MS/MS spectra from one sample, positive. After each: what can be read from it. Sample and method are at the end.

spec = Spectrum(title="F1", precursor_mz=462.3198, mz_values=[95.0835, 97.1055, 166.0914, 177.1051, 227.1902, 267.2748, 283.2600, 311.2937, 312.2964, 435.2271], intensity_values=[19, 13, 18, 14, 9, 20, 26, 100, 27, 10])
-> Ion formula probably C27H44NO5+. Retention time: 480 s.

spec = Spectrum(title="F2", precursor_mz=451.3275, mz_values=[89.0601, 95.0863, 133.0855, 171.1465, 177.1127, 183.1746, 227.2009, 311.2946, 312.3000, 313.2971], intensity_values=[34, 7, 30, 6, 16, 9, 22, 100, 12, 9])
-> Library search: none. Ranked ion formulas (unconfirmed): C23H47O8+ (69% of fragment height). Top candidate: [M+H]+ of C23H46O8. Under C23H47O8+: main product ions: 311.2946 C20H39O2+, 227.2009 C14H27O2+, 183.1746 C12H23O+, 95.0863 C7H11+, 89.0601 C4H9O2+. Retention time: 478 s.

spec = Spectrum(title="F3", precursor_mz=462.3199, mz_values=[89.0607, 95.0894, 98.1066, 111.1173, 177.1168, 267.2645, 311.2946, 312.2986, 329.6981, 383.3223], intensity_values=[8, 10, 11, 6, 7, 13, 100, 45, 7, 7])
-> Ion formula probably C27H44NO5+. Retention time: 478 s.
Peak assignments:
m/z 111.1173 C8H15+
m/z 311.2946 C20H39O2+
Structure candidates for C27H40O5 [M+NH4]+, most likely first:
0.14 Nummularogenin, CC1CCC2(OC1)OC1CC3C4CCC5CC(O)C(=O)CC5(C)C4CC(=O)C3(C)C1C2C
0.09 CC1CCC2(OC1)OC1CC3C4CCC5CC(O)CCC5(C)C4C(=O)C(=O)C3(C)C1C2C
0.07 CC1COC2(OC3CC4C5CCC6CC(O)CCC6(C)C5CC(=O)C4(C)C3C2C)C(=O)C1
0.03 CC1CCC2(OC1)OC1CC3C4CCC5=CC(O)C(O)CC5(C)C4CC(=O)C3(C)C1C2C
0.67 other

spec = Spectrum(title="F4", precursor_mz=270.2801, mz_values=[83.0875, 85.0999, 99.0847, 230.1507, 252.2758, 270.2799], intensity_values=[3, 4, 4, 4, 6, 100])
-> Ion formula C17H36NO+; adduct and structure open. Retention time: 487 s.

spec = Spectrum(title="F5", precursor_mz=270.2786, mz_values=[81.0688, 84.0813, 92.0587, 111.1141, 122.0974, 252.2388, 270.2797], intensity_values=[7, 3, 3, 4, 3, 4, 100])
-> Ion formula probably C17H36NO+. Retention time: 489 s.

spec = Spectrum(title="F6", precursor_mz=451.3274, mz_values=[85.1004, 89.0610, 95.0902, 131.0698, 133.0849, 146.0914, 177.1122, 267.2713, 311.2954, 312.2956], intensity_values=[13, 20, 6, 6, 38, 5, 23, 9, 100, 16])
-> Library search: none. Ranked ion formulas (unconfirmed): C23H47O8+ (46% of fragment height). Low-mass fragments fit 146.0914 C5H12N3O2+, 85.1004 C6H13+. Retention time: 479 s.

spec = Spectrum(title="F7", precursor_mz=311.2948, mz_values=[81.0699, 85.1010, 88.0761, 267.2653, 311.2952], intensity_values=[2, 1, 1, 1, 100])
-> Ion C20H39O2+, likely [M+H]+ of C20H38O2; structure open. Retention time: 484 s.
Peak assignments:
m/z 81.0699 C6H9+
m/z 85.1010 C6H13+
m/z 311.2952 precursor
Structure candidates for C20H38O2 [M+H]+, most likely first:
0.38 oleyl acetate, CCCCCCCCC=CCCCCCCCCOC(C)=O
0.11 Vaccenyl acetate, CCCCCCC=CCCCCCCCCCCOC(C)=O
0.03 CCCCCCCCCC(=O)CCC=CCCCCCCO (in silico)
0.48 other

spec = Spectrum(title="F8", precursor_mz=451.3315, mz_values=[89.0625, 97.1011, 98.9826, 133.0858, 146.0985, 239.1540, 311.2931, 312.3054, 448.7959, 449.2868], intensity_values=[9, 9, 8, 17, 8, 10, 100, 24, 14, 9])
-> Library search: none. Formula: undetermined. Low-mass fragments fit 97.1011 C7H13+. Retention time: 481 s.

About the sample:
Species: Homo sapiens
Instrument: maXis
Study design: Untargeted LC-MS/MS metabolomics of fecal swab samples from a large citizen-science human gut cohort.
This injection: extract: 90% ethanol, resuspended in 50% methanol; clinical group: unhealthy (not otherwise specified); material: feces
Project: AmericanGut3K dataset
